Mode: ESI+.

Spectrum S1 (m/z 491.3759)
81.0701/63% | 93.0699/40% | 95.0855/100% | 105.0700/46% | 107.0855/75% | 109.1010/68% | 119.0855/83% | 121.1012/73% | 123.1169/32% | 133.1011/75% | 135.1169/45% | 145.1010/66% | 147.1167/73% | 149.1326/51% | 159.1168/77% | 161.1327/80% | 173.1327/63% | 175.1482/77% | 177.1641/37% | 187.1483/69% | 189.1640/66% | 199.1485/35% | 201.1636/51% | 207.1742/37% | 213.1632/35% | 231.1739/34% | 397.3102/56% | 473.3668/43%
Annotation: Losses from the precursor: H2O to 473.3668. Ranked ion formulas (unconfirmed): C30H51O5+ (score 0.61, explains 100%). Assuming C30H51O5+: fragment formulas: 397.3102 C27H41O2+, 231.1739 C16H23O+, 213.1632 C16H21+, 207.1742 C14H23O+, 201.1636 C15H21+, 199.1485 C15H19+, 189.1640 C14H21+, 187.1483 C14H19+, 177.1641 C13H21+, 175.1482 C13H19+, 173.1327 C13H17+, 161.1327 C12H17+, 159.1168 C12H15+, 149.1326 C11H17+, 147.1167 C11H15+, 145.1010 C11H13+, 135.1169 C10H15+, 133.1011 C10H13+, 123.1169 C9H15+, 119.0855 C9H11+, 109.1010 C8H13+, 107.0855 C8H11+, 105.0700 C8H9+, 95.0855 C7H11+, 93.0699 C7H9+, 81.0701 C6H9+. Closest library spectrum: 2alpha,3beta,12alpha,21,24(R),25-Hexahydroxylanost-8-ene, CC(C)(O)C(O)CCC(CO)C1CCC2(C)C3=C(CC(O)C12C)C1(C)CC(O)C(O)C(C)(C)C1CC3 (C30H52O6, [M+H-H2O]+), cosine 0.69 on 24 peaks; too weak to name it. Elutes at 4.4 min.

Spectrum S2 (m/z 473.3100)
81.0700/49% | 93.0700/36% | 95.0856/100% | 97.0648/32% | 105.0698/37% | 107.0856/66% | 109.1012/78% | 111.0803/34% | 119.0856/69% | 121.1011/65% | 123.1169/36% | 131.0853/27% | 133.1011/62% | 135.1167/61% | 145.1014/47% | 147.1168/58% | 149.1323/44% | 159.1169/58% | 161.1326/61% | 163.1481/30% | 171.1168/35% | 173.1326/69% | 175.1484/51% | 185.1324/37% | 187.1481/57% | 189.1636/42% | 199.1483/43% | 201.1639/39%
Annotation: Ranked ion formulas (unconfirmed): C25H45O8+ (score 0.51, explains 100%). The first would be C25H44O8 as [M+H]+. Assuming C25H45O8+: fragments: 201.1639 C15H21+, 199.1483 C15H19+, 189.1636 C14H21+, 187.1481 C14H19+, 185.1324 C14H17+, 175.1484 C13H19+, 173.1326 C13H17+, 171.1168 C13H15+, 163.1481 C12H19+, 161.1326 C12H17+, 159.1169 C12H15+, 149.1323 C11H17+, 147.1168 C11H15+, 145.1014 C11H13+, 135.1167 C10H15+, 133.1011 C10H13+, 131.0853 C10H11+, 123.1169 C9H15+, 119.0856 C9H11+, 111.0803 C7H11O+, 109.1012 C8H13+, 107.0856 C8H11+, 105.0698 C8H9+, 97.0648 C6H9O+, 95.0856 C7H11+, 93.0700 C7H9+, 81.0700 C6H9+. Elutes at 4.4 min.

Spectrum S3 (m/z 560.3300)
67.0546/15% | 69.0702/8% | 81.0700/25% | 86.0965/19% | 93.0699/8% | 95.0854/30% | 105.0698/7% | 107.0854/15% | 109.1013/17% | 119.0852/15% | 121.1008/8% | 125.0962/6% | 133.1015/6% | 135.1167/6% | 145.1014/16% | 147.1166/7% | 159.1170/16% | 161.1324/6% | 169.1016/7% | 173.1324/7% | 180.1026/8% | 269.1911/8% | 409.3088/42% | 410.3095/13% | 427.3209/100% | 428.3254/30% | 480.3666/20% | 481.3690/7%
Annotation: Losses from the precursor: HPO3 to 480.3666. Low-mass fragments fit 173.1324 C13H17+, 169.1016 C13H13+, 161.1324 C12H17+, 159.1170 C12H15+, 147.1166 C11H15+, 145.1014 C11H13+, 135.1167 C10H15+, 133.1015 C10H13+, 119.0852 C9H11+, 109.1013 C8H13+, 107.0854 C8H11+, 105.0698 C8H9+, 95.0854 C7H11+, 93.0699 C7H9+, 86.0965 C5H12N+, 81.0700 C6H9+, 69.0702 C5H9+, 67.0546 C5H7+. Elutes at 4.5 min.

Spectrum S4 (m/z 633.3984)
67.0547/14% <C5H7+> | 81.0701/15% <C6H9+> | 83.0858/12% <C6H11+> | 93.0698/12% <C7H9+> | 95.0854/44% <C7H11+> | 107.0857/32% <C8H11+> | 109.1013/31% <C8H13+> | 119.0855/30% <C9H11+> | 121.1010/16% | 131.0856/15% <C10H11+> | 133.1010/34% <C10H13+> | 135.1170/12% <C10H15+> | 140.0683/35% | 147.1165/14% <C11H15+> | 161.1322/30% <C12H17+> | 162.0221/17% | 163.1489/14% <C12H19+> | 175.1484/30% <C13H19+> | 177.1641/11% <C13H21+> | 179.0487/45% <C13H7O+> | 187.1480/13% <C14H19+> | 189.1640/30% <C14H21+> | 203.1801/14% <C15H23+> | 347.1288/35% <C22H19O4+> | 348.1310/13% | 349.1411/16% | 409.3471/16% <C29H45O+> | 462.3211/100%
Annotation: Best ion formula, uncertain: C36H57O9+. (p = 0.90). Elutes at 4.5 min.

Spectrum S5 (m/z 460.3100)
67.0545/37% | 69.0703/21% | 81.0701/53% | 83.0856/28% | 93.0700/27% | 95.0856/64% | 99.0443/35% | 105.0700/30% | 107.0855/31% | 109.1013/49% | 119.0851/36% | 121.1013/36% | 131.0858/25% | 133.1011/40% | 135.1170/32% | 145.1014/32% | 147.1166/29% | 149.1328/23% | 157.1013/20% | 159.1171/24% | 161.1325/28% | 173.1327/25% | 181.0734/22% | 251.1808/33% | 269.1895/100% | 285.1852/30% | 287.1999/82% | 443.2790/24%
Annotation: Low-mass fragments fit 173.1327 C13H17+, 161.1325 C12H17+, 159.1171 C12H15+, 157.1013 C12H13+, 149.1328 C11H17+, 147.1166 C11H15+, 145.1014 C11H13+, 135.1170 C10H15+, 133.1011 C10H13+, 131.0858 C10H11+, 119.0851 C9H11+, 109.1013 C8H13+, 107.0855 C8H11+, 105.0700 C8H9+, 95.0856 C7H11+, 93.0700 C7H9+, 83.0856 C6H11+, 81.0701 C6H9+, 69.0703 C5H9+, 67.0545 C5H7+. Elutes at 4.5 min.

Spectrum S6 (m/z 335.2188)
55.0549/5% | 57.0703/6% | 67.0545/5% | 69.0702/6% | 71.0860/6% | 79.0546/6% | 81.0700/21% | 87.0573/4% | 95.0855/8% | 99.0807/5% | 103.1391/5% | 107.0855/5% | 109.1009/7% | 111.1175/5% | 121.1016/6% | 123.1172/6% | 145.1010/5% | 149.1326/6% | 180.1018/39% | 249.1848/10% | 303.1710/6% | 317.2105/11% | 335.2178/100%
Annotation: Low-mass fragments fit 149.1326 C11H17+, 123.1172 C9H15+, 111.1175 C8H15+, 109.1009 C8H13+, 107.0855 C8H11+, 95.0855 C7H11+, 81.0700 C6H9+, 79.0546 C6H7+, 71.0860 C5H11+, 69.0702 C5H9+, 67.0545 C5H7+, 57.0703 C4H9+, 55.0549 C4H7+. Ranked ion formulas (unconfirmed): C15H31N2O6+ (score 0.10, explains 80%). Elutes at 4.5 min.

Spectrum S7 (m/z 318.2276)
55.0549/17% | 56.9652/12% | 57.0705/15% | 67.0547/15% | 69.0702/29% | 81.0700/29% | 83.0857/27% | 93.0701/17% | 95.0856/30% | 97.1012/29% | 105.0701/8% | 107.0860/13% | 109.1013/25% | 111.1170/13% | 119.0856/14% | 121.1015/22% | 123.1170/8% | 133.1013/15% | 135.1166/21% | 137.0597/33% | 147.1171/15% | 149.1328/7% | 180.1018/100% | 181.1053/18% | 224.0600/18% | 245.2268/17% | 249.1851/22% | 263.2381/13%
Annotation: Low-mass fragments fit 149.1328 C11H17+, 123.1170 C9H15+, 111.1170 C8H15+, 109.1013 C8H13+, 107.0860 C8H11+, 105.0701 C8H9+, 97.1012 C7H13+, 95.0856 C7H11+, 93.0701 C7H9+, 83.0857 C6H11+, 81.0700 C6H9+, 69.0702 C5H9+, 67.0547 C5H7+, 57.0705 C4H9+, 55.0549 C4H7+. Ranked ion formulas (unconfirmed): C16H32NO5+ (score 0.26, explains 77%). Elutes at 4.5 min.

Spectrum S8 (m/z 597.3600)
146.0601/12% <C9H8NO+> | 162.0551/25% <C9H8NO2+> | 180.1019/100% <C10H14NO2+> | 181.1054/20% | 190.0500/15% <C10H8NO3+> | 208.0606/23% <C10H10NO4+> | 303.1693/5% <C17H23N2O3+> | 304.1738/6% | 305.1848/7% <C17H25N2O3+> | 464.2832/3%
Annotation: Best ion formula, uncertain: C33H49N4O6+. This ion alone may not settle the call. (p = 0.57). Elutes at 4.5 min.

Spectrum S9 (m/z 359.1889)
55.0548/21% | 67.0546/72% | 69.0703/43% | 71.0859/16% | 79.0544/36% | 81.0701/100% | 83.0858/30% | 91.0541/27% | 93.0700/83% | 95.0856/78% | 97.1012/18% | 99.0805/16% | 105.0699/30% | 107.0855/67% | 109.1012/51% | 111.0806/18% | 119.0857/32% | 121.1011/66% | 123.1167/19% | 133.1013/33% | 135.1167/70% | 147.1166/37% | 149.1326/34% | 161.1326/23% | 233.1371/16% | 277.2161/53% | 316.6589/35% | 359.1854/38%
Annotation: Low-mass fragments fit 161.1326 C12H17+, 149.1326 C11H17+, 147.1166 C11H15+, 135.1167 C10H15+, 133.1013 C10H13+, 123.1167 C9H15+, 119.0857 C9H11+, 109.1012 C8H13+, 107.0855 C8H11+, 105.0699 C8H9+, 97.1012 C7H13+, 95.0856 C7H11+, 93.0700 C7H9+, 91.0541 C7H7+, 83.0858 C6H11+, 81.0701 C6H9+, 79.0544 C6H7+, 71.0859 C5H11+, 69.0703 C5H9+, 67.0546 C5H7+, 55.0548 C4H7+. Ranked ion formulas (unconfirmed): C19H27N4OS+ (score 0.15, explains 96%). Elutes at 4.5 min.

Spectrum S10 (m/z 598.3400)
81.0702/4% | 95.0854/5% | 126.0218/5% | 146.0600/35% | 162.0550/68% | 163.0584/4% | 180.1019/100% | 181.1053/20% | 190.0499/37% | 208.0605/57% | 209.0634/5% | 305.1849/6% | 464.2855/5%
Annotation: Ranked ion formulas (unconfirmed): C31H52NO8S+ (score 0.10, explains 95%). Elutes at 4.5 min.

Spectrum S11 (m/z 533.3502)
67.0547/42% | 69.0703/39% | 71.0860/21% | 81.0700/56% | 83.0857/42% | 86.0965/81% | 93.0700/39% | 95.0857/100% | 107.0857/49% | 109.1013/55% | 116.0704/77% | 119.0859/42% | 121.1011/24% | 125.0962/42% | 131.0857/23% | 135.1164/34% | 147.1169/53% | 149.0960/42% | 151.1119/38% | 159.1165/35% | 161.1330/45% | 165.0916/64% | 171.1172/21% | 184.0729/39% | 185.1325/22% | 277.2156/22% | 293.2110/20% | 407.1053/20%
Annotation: Low-mass fragments fit 171.1172 C13H15+, 161.1330 C12H17+, 159.1165 C12H15+, 147.1169 C11H15+, 135.1164 C10H15+, 131.0857 C10H11+, 119.0859 C9H11+, 116.0704 C5H10NO2+, 109.1013 C8H13+, 107.0857 C8H11+, 95.0857 C7H11+, 93.0700 C7H9+, 86.0965 C5H12N+, 83.0857 C6H11+, 81.0700 C6H9+, 71.0860 C5H11+, 69.0703 C5H9+, 67.0547 C5H7+. Elutes at 4.6 min.

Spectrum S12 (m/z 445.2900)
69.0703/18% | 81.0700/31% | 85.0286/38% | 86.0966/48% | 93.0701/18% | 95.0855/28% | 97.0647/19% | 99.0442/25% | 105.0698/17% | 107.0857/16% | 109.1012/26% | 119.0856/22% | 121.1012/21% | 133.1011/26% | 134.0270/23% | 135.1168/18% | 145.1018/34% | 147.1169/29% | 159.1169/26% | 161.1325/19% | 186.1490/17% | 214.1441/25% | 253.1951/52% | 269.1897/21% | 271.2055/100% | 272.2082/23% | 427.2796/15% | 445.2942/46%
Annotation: Losses from the precursor: H2O to 427.2796. Ranked ion formulas (unconfirmed): C22H41N2O7+ (score 0.56, explains 96%). The first would be C22H40N2O7 as [M+H]+. Assuming C22H41N2O7+: fragment formulas: 427.2796 C22H39N2O6+, 271.2055 C19H27O+, 269.1897 C19H25O+, 253.1951 C19H25+, 214.1441 C11H20NO3+, 186.1490 C10H20NO2+, 161.1325 C12H17+, 159.1169 C12H15+, 147.1169 C11H15+, 145.1018 C11H13+, 135.1168 C10H15+, 133.1011 C10H13+, 119.0856 C9H11+, 109.1012 C8H13+, 107.0857 C8H11+, 105.0698 C8H9+, 99.0442 C5H7O2+, 97.0647 C6H9O+, 95.0855 C7H11+, 93.0701 C7H9+, 86.0966 C5H12N+, 85.0286 C4H5O2+, 81.0700 C6H9+, 69.0703 C5H9+. Elutes at 4.6 min.

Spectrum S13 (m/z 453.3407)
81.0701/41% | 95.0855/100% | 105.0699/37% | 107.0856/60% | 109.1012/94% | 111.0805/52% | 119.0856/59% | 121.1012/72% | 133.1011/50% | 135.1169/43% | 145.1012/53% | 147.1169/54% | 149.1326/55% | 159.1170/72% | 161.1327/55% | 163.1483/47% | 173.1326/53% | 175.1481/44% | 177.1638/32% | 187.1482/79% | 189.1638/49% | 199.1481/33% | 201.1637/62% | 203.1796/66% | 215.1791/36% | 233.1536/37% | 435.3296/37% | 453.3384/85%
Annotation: Losses from the precursor: H2O to 435.3296. Ranked ion formulas (unconfirmed): C23H49O8+ (score 0.62, explains 100%); C27H49O3S+ (score 0.22, explains 100%). The first would be C23H48O8 as [M+H]+. Assuming C23H49O8+: main product ions: 435.3296 C23H47O7+, 233.1536 C15H21O2+, 215.1791 C16H23+, 203.1796 C15H23+, 201.1637 C15H21+, 199.1481 C15H19+, 189.1638 C14H21+, 187.1482 C14H19+, 177.1638 C13H21+, 175.1481 C13H19+, 173.1326 C13H17+, 163.1483 C12H19+, 161.1327 C12H17+, 159.1170 C12H15+, 149.1326 C11H17+, 147.1169 C11H15+, 145.1012 C11H13+, 135.1169 C10H15+, 133.1011 C10H13+, 119.0856 C9H11+, 111.0805 C7H11O+, 109.1012 C8H13+, 107.0856 C8H11+, 105.0699 C8H9+, 95.0855 C7H11+, 81.0701 C6H9+. Elutes at 4.6 min.

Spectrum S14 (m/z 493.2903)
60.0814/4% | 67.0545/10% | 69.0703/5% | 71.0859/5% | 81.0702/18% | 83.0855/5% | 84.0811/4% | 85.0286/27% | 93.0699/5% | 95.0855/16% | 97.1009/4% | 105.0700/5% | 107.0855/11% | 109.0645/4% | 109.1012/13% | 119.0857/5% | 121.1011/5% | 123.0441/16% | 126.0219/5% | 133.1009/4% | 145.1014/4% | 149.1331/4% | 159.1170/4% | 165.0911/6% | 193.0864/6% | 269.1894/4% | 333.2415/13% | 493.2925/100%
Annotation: Low-mass fragments fit 159.1170 C12H15+, 149.1331 C11H17+, 145.1014 C11H13+, 133.1009 C10H13+, 119.0857 C9H11+, 109.1012 C8H13+, 107.0855 C8H11+, 105.0700 C8H9+, 97.1009 C7H13+, 95.0855 C7H11+, 93.0699 C7H9+, 85.0286 C4H5O2+, 84.0811 C5H10N+, 83.0855 C6H11+, 81.0702 C6H9+, 71.0859 C5H11+, 69.0703 C5H9+, 67.0545 C5H7+, 60.0814 C3H10N+. Ranked ion formulas (unconfirmed): C26H41N2O7+ (score 0.17, explains 100%). Elutes at 4.6 min.

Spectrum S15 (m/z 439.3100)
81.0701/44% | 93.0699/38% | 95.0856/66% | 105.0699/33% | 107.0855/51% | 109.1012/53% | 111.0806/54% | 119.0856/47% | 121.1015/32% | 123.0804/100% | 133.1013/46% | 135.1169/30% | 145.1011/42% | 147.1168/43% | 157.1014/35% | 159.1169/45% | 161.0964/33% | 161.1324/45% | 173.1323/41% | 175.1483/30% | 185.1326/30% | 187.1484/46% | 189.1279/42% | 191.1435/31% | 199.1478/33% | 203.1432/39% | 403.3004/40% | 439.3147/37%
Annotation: Low-mass fragments fit 173.1323 C13H17+, 161.1324 C12H17+, 159.1169 C12H15+, 157.1014 C12H13+, 147.1168 C11H15+, 145.1011 C11H13+, 135.1169 C10H15+, 133.1013 C10H13+, 119.0856 C9H11+, 109.1012 C8H13+, 107.0855 C8H11+, 105.0699 C8H9+, 95.0856 C7H11+, 93.0699 C7H9+, 81.0701 C6H9+. Ranked ion formulas (unconfirmed): C23H43N4O2S+ (score 0.09, explains 95%). Elutes at 4.6 min.

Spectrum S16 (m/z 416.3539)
67.0545/12% <C5H7+> | 81.0699/28% <C6H9+> | 93.0697/15% <C7H9+> | 95.0855/28% <C7H11+> | 97.1009/9% <C7H13+> | 105.0699/12% <C8H9+> | 107.0854/17% <C8H11+> | 109.1013/32% <C8H13+> | 119.0857/33% <C9H11+> | 121.1013/28% | 123.1165/12% <C9H15+> | 133.1010/20% <C10H13+> | 135.1166/34% <C10H15+> | 137.0836/28% <C8H11NO+•> | 145.1016/12% <C11H13+> | 147.1168/26% <C11H15+> | 149.1325/16% <C11H17+> | 151.1115/14% <C10H15O+> | 159.1172/12% <C12H15+> | 161.1324/20% <C12H17+> | 203.1277/11% | 247.1688/11% <C16H23O2+> | 255.2106/13% <C19H27+> | 339.2679/19% <C24H35O+> | 357.2794/100% <C24H37O2+> | 358.2820/32% | 398.3418/7% <C27H44NO+> | 416.3530/93% <C27H46NO2+ (precursor)>
Annotation: Best ion formula, uncertain: C27H46NO2+. (p = 0.86). Elutes at 4.7 min.

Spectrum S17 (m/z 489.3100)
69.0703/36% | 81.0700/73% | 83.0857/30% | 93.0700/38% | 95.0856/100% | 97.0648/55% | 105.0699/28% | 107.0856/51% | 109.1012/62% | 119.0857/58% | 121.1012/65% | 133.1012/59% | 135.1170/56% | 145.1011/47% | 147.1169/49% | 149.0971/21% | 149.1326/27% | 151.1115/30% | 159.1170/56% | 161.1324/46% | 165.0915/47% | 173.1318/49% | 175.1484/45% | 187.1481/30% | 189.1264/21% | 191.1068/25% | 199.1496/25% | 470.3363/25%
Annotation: Low-mass fragments fit 161.1324 C12H17+, 159.1170 C12H15+, 149.1326 C11H17+, 149.0971 C10H13O+, 147.1169 C11H15+, 145.1011 C11H13+, 135.1170 C10H15+, 133.1012 C10H13+, 119.0857 C9H11+, 109.1012 C8H13+, 107.0856 C8H11+, 105.0699 C8H9+, 95.0856 C7H11+, 93.0700 C7H9+, 83.0857 C6H11+, 81.0700 C6H9+, 69.0703 C5H9+. Ranked ion formulas (unconfirmed): C31H41N2O3+ (score 0.27, explains 100%). Elutes at 4.8 min.

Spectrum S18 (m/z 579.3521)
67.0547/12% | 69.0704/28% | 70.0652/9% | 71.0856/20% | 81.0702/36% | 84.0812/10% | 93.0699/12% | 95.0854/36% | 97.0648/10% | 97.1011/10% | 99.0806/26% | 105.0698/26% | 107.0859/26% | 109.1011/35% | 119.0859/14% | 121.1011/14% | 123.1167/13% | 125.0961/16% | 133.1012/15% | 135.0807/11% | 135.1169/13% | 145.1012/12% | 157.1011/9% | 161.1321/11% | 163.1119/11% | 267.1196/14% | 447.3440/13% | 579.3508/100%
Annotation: Low-mass fragments fit 161.1321 C12H17+, 157.1011 C12H13+, 145.1012 C11H13+, 135.1169 C10H15+, 133.1012 C10H13+, 123.1167 C9H15+, 119.0859 C9H11+, 109.1011 C8H13+, 107.0859 C8H11+, 105.0698 C8H9+, 97.1011 C7H13+, 95.0854 C7H11+, 93.0699 C7H9+, 84.0812 C5H10N+, 81.0702 C6H9+, 71.0856 C5H11+, 70.0652 C4H8N+, 69.0704 C5H9+, 67.0547 C5H7+. Elutes at 4.9 min.

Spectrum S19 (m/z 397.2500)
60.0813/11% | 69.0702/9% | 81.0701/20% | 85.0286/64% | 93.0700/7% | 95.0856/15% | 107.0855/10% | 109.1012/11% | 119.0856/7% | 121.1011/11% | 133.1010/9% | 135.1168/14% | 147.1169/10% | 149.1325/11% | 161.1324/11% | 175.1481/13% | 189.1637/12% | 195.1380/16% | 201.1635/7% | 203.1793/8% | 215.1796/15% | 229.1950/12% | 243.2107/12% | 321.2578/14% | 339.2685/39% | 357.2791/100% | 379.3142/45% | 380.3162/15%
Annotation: Low-mass fragments fit 161.1324 C12H17+, 149.1325 C11H17+, 147.1169 C11H15+, 135.1168 C10H15+, 133.1010 C10H13+, 119.0856 C9H11+, 109.1012 C8H13+, 107.0855 C8H11+, 95.0856 C7H11+, 93.0700 C7H9+, 85.0286 C4H5O2+, 81.0701 C6H9+, 69.0702 C5H9+, 60.0813 C3H10N+. Elutes at 4.9 min.

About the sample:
Organism or sample type: Mus musculus
MS platform: Q Exactive
Study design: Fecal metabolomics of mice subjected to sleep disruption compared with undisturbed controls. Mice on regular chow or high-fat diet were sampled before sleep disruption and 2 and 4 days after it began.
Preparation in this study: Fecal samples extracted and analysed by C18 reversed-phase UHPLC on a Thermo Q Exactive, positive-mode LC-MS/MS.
Latitude and longitude as deposited: 42.06 N, 87.67 W
Method: C18 RP UHPLC, Q Exactive, positive mode
Medium: regular chow diet
Strain: C57BL/6N
Treatment: sleep disruption
Material: feces
Time: before sleep disruption
Study: ONR MouseStudy
MassIVE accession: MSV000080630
